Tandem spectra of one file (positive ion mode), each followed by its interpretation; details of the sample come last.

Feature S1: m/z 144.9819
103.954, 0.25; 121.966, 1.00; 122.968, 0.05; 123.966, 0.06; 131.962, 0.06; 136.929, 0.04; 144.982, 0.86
Reads as inorganic or metal-containing ion. Retention time: 4.9 min.

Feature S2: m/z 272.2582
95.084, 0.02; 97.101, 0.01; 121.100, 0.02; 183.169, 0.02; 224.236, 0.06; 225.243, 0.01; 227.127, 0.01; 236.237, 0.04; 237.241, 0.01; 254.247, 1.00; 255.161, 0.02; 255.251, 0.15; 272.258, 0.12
A weak lead: SPB 16:1;O2, C16H33NO2, [M+H]+. Retention time: 5.0 min.
Peak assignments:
  224.236 C15H30N+ loss of CH4O2
  236.237 C16H30N+ loss of 2 H2O
  254.247 C16H32NO+ loss of H2O
  272.258 C16H34NO2+ (precursor)

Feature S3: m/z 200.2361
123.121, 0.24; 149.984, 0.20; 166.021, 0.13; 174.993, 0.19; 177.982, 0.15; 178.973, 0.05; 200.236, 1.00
Tentative composition C13H30N+. This scan alone may not settle the call. Retention time: 5.0 min.

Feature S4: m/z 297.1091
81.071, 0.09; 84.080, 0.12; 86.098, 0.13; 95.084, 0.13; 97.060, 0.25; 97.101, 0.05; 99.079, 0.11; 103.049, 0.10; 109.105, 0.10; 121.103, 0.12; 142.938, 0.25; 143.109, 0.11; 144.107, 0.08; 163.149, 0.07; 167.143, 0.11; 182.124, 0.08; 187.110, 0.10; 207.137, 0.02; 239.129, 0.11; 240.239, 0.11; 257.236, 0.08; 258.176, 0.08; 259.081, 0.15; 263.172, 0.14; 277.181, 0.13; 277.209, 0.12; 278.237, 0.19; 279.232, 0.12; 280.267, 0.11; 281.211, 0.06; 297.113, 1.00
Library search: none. No confident formula. Low-mass fragments fit 103.049 C3H7N2O2+, 97.101 C7H13+, 84.080 C5H10N+, 81.071 C6H9+. Retention time: 5.0 min.

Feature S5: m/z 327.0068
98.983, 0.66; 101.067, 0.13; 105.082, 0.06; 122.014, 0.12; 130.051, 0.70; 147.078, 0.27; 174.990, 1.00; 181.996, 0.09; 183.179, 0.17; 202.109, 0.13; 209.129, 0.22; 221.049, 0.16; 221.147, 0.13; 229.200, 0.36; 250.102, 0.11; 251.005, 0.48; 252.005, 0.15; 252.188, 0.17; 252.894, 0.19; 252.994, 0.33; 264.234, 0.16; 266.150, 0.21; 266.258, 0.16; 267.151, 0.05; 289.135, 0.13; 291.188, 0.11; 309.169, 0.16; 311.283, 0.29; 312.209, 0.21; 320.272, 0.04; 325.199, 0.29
Composition C9H19Cl3O4P+; not identified further. Some main peaks are unassigned, so the spectrum may be mixed. Retention time: 4.9 min.

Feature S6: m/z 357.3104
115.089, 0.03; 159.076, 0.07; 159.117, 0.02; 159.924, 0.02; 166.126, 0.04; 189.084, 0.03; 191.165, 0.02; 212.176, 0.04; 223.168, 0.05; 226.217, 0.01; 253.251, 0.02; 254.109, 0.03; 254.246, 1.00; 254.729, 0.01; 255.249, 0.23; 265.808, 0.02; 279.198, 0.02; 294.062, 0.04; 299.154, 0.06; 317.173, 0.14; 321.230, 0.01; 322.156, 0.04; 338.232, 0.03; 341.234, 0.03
Ion C20H41N2O3+, likely [M+H]+ of C20H40N2O3; structure open. Retention time: 4.8 min.
Peak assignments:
  159.076 C6H11N2O3+
  254.246 C16H32NO+
Ranked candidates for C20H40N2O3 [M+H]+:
  carboxymethyl-dimethyl-[3-(tridecanoylamino)propyl]azanium, CCCCCCCCCCCCC(=O)NCCC[N+](C)(C)CC(=O)[O-], p=18%
  CCCCCCCCCCCCCC(=O)NCC[N+](C)(C)CC(=O)[O-] (in silico), p=5%
  something else, p=77%

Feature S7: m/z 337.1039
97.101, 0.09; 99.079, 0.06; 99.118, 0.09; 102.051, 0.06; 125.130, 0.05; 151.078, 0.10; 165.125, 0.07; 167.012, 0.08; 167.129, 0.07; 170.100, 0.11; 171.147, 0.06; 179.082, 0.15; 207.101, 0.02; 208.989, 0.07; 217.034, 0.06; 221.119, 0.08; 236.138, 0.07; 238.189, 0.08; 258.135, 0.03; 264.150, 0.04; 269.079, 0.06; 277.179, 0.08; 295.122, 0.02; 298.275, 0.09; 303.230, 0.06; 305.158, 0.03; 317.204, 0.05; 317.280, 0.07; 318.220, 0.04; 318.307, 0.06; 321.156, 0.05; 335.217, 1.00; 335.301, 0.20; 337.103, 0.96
Tentative composition C18H18NaO5+. This ion alone may not settle the call. Some main peaks are unassigned, so the spectrum may be mixed. Retention time: 4.9 min.

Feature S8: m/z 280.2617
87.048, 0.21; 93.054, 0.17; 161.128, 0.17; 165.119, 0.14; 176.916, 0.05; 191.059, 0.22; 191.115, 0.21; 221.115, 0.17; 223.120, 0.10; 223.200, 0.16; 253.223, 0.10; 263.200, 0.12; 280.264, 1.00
Tentative composition C18H34NO+. This scan alone may not settle the call. Some main peaks are unassigned, so the spectrum may be mixed. Retention time: 4.9 min.

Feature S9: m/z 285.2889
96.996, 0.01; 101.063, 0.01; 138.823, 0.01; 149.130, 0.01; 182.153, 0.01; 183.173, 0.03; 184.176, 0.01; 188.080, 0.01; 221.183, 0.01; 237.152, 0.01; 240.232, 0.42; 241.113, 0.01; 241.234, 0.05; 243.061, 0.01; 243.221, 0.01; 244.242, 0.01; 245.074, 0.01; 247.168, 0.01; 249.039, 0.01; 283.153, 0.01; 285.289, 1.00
Ion C17H37N2O+, likely [M+H]+ of C17H36N2O; structure open. This scan alone may not settle the call. Retention time: 4.8 min.
Peak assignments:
  183.173 C12H23O+
  240.232 C15H30NO+ loss of C2H7N
  285.289 C17H37N2O+ (precursor)
Ranked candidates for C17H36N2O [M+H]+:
  N-[3-(Dimethylamino)propyl]dodecanamide, CCCCCCCCCCCC(=O)NCCCN(C)C, p=9%
  N-[2-(dimethylamino)ethyl]tridecanamide, CCCCCCCCCCCCC(=O)NCCN(C)C, p=4%
  N-[3-(ethylamino)propyl]dodecanamide, CCCCCCCCCCCC(=O)NCCCNCC, p=3%
  something else, p=84%

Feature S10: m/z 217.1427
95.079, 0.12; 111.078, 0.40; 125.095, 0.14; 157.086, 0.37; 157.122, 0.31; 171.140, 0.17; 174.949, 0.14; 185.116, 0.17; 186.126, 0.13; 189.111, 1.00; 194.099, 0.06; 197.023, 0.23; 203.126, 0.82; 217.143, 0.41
Ion C11H21O4+, likely [M+H]+ of C11H20O4; structure open. Retention time: 4.8 min.
Peak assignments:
  125.095 C8H13O+ loss of C3H8O3
  157.086 C8H13O3+ loss of C3H8O
  157.122 C9H17O2+ loss of C2H4O2
  185.116 C10H17O3+ loss of CH4O
  189.111 C9H17O4+ loss of C2H4
  203.126 C10H19O4+ loss of CH2
  217.143 C11H21O4+ (precursor)
Ranked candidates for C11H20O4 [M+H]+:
  Dimethyl azelate, COC(=O)CCCCCCCC(=O)OC, p=23%
  1-O-ethyl 3-O-methyl 2-pentylpropanedioate, CCCCCC(C(=O)OC)C(=O)OCC, p=12%
  1-O-ethyl 3-O-methyl 2-(3-methylbutyl)propanedioate, CCOC(=O)C(CCC(C)C)C(=O)OC, p=7%
  methyl 3-acetyloxyoctanoate, CCCCCC(CC(=O)OC)OC(C)=O, p=5%
  something else, p=53%

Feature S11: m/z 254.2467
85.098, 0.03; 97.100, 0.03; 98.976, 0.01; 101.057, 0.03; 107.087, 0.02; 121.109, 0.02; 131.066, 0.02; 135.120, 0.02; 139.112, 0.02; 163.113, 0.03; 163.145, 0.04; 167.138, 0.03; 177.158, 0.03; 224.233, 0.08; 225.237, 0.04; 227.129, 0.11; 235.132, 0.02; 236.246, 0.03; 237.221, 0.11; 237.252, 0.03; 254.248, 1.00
Tentative composition C16H32NO+. Retention time: 5.0 min.

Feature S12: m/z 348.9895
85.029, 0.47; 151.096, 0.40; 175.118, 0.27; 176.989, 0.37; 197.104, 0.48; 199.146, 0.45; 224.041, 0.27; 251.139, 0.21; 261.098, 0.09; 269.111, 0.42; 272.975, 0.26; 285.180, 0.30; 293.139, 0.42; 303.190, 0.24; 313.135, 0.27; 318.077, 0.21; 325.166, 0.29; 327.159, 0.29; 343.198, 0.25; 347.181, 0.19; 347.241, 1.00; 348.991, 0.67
Composition C9H18Cl3NaO4P+; not identified further. This ion alone may not settle the call. Some main peaks are unassigned, so the spectrum may be mixed. Retention time: 5.0 min.

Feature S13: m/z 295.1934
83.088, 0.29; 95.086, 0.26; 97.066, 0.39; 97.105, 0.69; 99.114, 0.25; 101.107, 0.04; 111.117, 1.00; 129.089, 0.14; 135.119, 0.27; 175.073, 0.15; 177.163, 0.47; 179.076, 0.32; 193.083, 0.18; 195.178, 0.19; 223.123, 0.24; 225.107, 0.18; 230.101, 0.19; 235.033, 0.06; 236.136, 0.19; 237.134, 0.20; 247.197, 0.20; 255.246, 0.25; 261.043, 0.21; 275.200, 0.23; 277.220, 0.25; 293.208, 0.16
Ion C14H31O4S+, likely [M+H]+ of C14H30O4S; structure open. Some main peaks are unassigned, so the spectrum may be mixed. Retention time: 4.8 min.

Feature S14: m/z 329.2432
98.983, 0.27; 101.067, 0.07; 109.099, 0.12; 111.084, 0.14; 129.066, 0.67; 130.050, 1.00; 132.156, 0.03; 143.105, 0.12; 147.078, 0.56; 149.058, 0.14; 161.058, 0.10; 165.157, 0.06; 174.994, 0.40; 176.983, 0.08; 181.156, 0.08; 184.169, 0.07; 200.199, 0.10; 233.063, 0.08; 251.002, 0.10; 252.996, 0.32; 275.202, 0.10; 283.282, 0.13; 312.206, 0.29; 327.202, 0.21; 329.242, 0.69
Likely 5-amino-2-(dodecanoylamino)-5-oxopentanoic acid, CCCCCCCCCCCC(=O)NC(CCC(N)=O)C(=O)O or a close isomer (C17H32N2O4, [M+H]+). Retention time: 5.0 min.

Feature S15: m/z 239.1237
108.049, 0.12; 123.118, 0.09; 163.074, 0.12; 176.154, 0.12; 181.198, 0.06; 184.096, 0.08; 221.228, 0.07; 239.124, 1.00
Composition C11H20NaO4+; not identified further. This scan alone may not settle the call. Retention time: 4.8 min.

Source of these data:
Organism: Homo sapiens
MS platform: maXis
Study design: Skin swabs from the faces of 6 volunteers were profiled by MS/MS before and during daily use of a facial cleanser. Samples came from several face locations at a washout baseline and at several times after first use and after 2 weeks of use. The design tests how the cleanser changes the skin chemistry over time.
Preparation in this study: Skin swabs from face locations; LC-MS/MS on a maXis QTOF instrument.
Run details: time: day 14, 88 hours after use; treatment: Colgate facial cleanser; material: facial skin swab
Study: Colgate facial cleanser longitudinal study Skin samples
Tags: Facial cleanser, skin, temporal
